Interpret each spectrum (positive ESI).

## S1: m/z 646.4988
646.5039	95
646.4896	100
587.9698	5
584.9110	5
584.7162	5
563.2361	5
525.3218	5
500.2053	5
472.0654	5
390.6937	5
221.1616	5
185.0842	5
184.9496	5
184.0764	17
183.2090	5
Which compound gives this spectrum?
Ion formula probably C35H70N2O6P+. What was isolated is the M+1 isotope of that ion. Observed at 5.4 min.

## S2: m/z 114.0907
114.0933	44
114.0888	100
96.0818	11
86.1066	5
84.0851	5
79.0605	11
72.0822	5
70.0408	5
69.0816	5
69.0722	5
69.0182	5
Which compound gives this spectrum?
Ion C6H12NO+, likely [M+H]+ of C6H11NO; structure open. Observed at 12.3 min.

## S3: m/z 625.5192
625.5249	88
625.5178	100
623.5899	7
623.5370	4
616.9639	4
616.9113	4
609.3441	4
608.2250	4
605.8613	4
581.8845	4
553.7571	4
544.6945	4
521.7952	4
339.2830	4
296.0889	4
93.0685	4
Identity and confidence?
Reads as inorganic or metal-containing ion. Estimated probability 0.65. Observed at 7.6 min.

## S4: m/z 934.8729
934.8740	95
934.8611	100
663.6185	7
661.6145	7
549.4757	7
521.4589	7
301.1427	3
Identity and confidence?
Ion formula probably C59H116NO6+. Estimated probability 0.85. Observed at 16.1 min.
Assigned peaks: 934.8740 precursor | 661.6145 C43H81O4+ | 521.4589 C33H61O4+

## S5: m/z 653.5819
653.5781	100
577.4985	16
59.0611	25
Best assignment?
Ion formula probably C39H77N2O5+. Another ion of the same compound would help confirm this. Observed at 13.8 min.

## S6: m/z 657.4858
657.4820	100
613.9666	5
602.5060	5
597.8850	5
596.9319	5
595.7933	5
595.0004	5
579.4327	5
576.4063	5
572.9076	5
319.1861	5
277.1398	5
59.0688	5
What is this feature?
Ion formula probably C39H70KO5+. Another ion of the same compound would help confirm this. Observed at 12.8 min.

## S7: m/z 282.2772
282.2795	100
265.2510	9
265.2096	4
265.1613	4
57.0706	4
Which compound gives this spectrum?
Ion formula probably C18H36NO+. This scan alone may not settle the call. Observed at 3.1 min.

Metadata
Organism or sample type: Homo sapiens
Preparation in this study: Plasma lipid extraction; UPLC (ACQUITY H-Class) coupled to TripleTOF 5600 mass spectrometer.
Clinical group: cervical intraepithelial neoplasia grade 2/3
Material: plasma
Data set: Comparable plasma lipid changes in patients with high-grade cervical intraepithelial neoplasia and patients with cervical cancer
